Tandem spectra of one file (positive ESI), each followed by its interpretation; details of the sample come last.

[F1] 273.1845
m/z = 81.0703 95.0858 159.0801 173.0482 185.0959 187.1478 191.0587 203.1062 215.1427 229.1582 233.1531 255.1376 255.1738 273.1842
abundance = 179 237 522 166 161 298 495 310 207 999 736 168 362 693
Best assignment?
Low-mass fragments fit 95.0858 C7H11+. No formula scored well. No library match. Elutes at 40.9 min.

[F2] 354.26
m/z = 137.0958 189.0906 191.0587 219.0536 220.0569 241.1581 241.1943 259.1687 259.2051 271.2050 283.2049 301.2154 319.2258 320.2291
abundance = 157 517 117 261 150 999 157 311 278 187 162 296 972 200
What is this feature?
Low-mass fragments fit 137.0958 C9H13O+. No formula scored well. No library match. Elutes at 41.0 min.

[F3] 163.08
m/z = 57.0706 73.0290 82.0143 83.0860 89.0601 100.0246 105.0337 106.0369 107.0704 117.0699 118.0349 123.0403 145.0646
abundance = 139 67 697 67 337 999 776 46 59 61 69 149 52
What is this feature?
Low-mass fragments fit 89.0601 C4H9O2+. Often a marker: 89.0601 (polyethylene glycol unit); isomers are possible. No formula scored well. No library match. Elutes at 41.1 min.

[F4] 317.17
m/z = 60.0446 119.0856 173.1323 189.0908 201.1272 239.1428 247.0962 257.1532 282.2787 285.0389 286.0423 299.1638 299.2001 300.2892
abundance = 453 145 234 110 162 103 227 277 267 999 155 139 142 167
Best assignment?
Low-mass fragments fit 119.0856 C9H11+, 60.0446 C2H6NO+. No formula scored well. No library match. Elutes at 41.2 min.

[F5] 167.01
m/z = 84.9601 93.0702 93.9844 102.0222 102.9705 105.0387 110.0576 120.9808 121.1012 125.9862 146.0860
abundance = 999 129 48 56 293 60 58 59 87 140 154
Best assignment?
No formula scored well. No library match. Elutes at 41.0 min.

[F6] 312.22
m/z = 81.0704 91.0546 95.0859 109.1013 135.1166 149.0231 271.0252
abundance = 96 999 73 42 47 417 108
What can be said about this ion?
Low-mass fragments fit 95.0859 C7H11+, 91.0546 C7H7+. Often a marker: 91.0546 (benzyl or tropylium); isomers are possible. No formula scored well. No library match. Elutes at 41.2 min.

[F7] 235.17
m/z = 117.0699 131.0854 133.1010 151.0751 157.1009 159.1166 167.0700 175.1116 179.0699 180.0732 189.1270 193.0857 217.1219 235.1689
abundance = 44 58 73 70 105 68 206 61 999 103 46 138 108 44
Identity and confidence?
Low-mass fragments fit 159.1166 C12H15+, 151.0751 C9H11O2+, 133.1010 C10H13+, 131.0854 C10H11+. No formula scored well. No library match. Elutes at 41.2 min.

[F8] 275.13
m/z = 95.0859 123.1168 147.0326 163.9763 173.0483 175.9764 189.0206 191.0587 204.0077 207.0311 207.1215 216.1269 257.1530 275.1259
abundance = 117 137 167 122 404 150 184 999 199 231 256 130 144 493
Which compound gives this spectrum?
Low-mass fragments fit 123.1168 C9H15+, 95.0859 C7H11+. No formula scored well. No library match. Elutes at 41.2 min.

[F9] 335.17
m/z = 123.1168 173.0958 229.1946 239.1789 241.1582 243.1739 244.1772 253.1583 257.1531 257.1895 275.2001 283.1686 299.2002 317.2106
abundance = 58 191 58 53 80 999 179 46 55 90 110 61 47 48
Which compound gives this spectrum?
Probably not a sample metabolite as such: calcium adduct ion, CaC13H31N2O3S+. Confidence 0.52. Elutes at 40.9 min.

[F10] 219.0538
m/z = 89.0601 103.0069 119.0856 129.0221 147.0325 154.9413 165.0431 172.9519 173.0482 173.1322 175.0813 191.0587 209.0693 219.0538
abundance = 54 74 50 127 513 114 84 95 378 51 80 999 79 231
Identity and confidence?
No formula scored well. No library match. Elutes at 40.9 min.

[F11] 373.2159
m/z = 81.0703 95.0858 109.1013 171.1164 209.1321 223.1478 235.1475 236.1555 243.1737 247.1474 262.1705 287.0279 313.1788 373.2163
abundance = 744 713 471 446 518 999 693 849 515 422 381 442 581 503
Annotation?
Low-mass fragments fit 171.1164 C13H15+, 109.1013 C8H13+, 95.0858 C7H11+. No formula scored well. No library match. Elutes at 41.0 min.

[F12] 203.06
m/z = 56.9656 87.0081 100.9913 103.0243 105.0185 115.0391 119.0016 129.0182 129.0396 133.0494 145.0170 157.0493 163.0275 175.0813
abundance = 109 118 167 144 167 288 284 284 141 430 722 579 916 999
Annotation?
No formula scored well. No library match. Elutes at 41.2 min.

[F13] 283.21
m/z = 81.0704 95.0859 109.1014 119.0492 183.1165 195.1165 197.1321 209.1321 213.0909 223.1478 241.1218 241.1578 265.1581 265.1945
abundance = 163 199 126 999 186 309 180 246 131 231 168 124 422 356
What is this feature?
Low-mass fragments fit 109.1014 C8H13+, 95.0859 C7H11+. No formula scored well. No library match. Elutes at 41.1 min.

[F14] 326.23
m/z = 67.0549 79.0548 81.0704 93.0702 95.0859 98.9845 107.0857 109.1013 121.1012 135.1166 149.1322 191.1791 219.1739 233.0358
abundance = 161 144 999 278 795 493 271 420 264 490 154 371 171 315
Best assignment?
Low-mass fragments fit 121.1012 C9H13+, 109.1013 C8H13+, 107.0857 C8H11+, 95.0859 C7H11+, 93.0702 C7H9+. No formula scored well. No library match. Elutes at 41.2 min.

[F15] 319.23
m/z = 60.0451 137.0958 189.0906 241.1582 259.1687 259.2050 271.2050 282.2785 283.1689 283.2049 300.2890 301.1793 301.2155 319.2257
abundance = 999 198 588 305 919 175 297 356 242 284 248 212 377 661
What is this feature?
No formula scored well. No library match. Elutes at 41.1 min.

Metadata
Organism: Aspergillus wentii
Acquired on: Q Exactive
Title: FAC-MS A terreus
Accession: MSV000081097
